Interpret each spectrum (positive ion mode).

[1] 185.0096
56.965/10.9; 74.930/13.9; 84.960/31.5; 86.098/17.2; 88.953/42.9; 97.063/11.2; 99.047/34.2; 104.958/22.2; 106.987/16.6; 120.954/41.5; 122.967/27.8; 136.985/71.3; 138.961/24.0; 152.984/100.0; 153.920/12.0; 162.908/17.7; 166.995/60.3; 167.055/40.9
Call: Likely inorganic or metal-containing ion. Retention 6.2 min.

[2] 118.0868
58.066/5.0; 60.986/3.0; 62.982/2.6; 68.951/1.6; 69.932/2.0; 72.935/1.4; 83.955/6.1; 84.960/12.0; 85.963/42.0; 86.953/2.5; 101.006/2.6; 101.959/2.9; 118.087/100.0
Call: Likely inorganic or metal-containing ion. Retention 7.0 min.

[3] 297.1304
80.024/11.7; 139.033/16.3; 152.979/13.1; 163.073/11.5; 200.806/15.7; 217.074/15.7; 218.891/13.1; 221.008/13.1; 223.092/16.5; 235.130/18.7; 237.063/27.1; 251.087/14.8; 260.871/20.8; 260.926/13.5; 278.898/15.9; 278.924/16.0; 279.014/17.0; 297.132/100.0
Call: Precursor loses C2H6O to 251.087. Retention 7.1 min.

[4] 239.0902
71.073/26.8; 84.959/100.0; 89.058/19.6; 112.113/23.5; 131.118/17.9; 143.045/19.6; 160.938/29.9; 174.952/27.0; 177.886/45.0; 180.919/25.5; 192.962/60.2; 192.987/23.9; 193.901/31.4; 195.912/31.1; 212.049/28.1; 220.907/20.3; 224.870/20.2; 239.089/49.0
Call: Not annotated. Retention 6.5 min.

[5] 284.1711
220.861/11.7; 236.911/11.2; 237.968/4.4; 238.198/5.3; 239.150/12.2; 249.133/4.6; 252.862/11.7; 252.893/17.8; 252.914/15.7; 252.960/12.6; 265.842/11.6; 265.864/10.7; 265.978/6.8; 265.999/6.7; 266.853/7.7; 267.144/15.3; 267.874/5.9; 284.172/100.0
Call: Best ion formula, uncertain: C11H26NO7+. A better scan would help confirm this. Retention 6.6 min.

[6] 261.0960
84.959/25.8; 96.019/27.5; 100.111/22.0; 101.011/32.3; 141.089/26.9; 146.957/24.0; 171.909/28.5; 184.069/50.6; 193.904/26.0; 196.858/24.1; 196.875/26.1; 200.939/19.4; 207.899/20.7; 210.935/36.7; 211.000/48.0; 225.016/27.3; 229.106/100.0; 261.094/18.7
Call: No annotation. Retention 6.1 min.

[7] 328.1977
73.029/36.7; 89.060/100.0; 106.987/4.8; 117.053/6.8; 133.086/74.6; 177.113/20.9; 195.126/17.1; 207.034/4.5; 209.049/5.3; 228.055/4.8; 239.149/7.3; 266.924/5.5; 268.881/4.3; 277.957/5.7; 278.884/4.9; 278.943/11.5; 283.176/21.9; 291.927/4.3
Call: Likely O=COCCOCCOCCOCCOCCOCCO (C13H26O8, [M+NH4]+). Class: Carboxylic acids and derivatives. Retention 7.2 min.
Peak assignments: 283.176 = C12H27O7+ (CH3NO lost); 239.149 = C10H23O6+ (C3H7NO2 lost); 195.126 = C11H17NO2+•; 177.113 = C8H17O4+ from *CCOCCOCCOCCO; 133.086 = C6H13O3+ from *CCOCCOCCO; 89.060 = C4H9O2+ from *CCOCCO; 73.029 = C3H5O2+
Ranked candidates for C13H26O8 [M+NH4]+: O=COCCOCCOCCOCCOCCOCCO 0.71; none of these 0.29

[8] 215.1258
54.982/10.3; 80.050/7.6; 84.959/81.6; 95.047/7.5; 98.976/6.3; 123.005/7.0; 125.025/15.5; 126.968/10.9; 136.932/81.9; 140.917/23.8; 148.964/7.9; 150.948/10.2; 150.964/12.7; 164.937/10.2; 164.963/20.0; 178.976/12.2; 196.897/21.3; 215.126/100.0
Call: Not annotated. Retention 7.1 min.

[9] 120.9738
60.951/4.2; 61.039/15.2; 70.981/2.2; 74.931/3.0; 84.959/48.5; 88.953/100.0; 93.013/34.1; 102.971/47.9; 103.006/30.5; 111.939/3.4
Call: Likely inorganic or metal-containing ion. Retention 5.8 min.

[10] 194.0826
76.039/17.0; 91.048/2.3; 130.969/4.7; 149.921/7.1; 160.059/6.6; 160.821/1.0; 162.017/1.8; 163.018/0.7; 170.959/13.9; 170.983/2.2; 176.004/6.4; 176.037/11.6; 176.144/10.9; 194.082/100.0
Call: The ion is C10H12NO3+. A better scan would help confirm this. Retention 7.1 min.

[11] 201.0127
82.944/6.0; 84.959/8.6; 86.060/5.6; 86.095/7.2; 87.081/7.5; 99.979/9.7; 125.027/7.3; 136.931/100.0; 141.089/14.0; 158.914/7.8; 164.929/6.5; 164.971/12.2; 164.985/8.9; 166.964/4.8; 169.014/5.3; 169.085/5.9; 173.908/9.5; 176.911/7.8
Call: Likely inorganic or metal-containing ion. Retention 5.7 min.

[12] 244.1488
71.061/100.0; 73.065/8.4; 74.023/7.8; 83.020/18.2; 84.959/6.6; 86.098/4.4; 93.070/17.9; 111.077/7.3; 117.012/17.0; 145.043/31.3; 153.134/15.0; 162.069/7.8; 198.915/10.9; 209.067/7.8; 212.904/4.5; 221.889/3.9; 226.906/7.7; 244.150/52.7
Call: Tentative formulas, best first: C11H22N3OS+ (score 0.14, explains 40%). Retention 6.1 min.

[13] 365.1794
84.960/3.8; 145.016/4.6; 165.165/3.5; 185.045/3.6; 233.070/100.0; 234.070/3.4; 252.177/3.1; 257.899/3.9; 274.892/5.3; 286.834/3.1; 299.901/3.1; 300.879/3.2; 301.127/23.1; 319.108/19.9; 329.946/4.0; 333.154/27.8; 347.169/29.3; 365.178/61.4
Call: Precursor loses H2O to 347.169, CH4O to 333.154. Retention 6.5 min.

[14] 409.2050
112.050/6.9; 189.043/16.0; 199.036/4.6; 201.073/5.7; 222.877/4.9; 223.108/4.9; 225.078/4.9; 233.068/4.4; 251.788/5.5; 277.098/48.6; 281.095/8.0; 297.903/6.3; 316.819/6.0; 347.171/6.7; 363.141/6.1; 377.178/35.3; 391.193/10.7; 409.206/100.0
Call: Precursor loses H2O to 391.193, CH4O to 377.178. Retention 7.2 min.

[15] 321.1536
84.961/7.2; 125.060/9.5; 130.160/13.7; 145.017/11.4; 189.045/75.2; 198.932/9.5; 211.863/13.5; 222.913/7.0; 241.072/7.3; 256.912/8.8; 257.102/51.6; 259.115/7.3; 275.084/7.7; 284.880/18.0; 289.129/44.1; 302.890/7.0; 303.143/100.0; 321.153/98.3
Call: Precursor loses H2O to 303.143. Retention 5.7 min.

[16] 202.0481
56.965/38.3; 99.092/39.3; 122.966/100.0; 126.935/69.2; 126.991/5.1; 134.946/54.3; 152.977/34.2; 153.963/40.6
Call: Best ion formula, uncertain: C9H9NNaO3+. This ion alone may not settle the call. Much of the strong signal is not assigned to this ion. Retention 6.4 min.

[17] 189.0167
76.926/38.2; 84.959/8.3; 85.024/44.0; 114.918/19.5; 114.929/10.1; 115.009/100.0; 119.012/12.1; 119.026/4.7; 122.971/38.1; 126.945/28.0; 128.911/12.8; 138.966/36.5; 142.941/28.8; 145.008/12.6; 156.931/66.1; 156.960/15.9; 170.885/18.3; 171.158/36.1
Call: Likely inorganic or metal-containing ion. Retention 6.7 min.

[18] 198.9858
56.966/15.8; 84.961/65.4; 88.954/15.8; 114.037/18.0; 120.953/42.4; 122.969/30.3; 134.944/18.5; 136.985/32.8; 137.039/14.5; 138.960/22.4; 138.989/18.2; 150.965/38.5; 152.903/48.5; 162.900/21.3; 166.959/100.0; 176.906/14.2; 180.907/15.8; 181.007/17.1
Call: Likely inorganic or metal-containing ion. Retention 6.9 min.

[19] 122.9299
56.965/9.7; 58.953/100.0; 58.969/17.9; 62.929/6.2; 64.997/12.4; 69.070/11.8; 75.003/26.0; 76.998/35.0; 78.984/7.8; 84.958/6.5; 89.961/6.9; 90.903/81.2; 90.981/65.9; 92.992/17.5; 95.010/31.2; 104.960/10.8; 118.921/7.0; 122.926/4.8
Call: Likely inorganic or metal-containing ion. Retention 6.1 min.

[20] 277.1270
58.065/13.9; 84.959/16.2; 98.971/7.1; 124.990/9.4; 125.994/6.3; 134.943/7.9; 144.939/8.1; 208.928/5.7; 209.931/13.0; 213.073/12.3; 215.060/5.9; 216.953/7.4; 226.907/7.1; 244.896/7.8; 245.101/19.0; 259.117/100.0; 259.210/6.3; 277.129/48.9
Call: Precursor loses CH4O to 245.101. Retention 5.4 min.

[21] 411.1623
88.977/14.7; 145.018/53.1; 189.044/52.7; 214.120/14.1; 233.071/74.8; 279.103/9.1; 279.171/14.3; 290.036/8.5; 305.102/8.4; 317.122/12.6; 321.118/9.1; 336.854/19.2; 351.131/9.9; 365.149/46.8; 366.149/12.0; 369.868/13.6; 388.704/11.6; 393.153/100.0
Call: No confident match or formula. Retention 7.5 min.

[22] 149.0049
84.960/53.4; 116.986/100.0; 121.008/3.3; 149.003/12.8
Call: Likely inorganic or metal-containing ion. Retention 7.0 min.

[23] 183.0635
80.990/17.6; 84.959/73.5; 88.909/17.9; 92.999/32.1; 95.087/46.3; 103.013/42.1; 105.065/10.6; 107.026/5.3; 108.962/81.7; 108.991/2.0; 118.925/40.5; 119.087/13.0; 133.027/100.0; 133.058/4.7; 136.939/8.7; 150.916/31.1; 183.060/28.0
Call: Unassigned. Retention 7.3 min.

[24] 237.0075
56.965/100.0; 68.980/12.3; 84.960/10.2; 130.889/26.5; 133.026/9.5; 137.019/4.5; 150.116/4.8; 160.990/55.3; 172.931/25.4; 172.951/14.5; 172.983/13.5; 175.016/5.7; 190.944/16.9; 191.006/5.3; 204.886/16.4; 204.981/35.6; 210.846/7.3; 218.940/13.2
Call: Likely inorganic or metal-containing ion. Retention 6.8 min.

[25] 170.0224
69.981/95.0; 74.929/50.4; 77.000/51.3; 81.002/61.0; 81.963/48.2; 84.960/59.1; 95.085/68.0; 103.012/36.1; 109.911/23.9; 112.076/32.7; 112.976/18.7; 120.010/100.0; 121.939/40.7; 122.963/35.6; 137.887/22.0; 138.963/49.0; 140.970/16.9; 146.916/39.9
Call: No confident match or formula. Retention 7.0 min.

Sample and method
Organism: Mus musculus
Acquired on: 6545 Q-TOF LC/MS
Latitude and longitude as deposited: 40.00 N, 83.02 W
Health: ARDS
Material: bronchoalveolar lavage fluid
Treatment: ARDS, LPS
Extract: chloroform-methanol-water (1:3:1)
Title: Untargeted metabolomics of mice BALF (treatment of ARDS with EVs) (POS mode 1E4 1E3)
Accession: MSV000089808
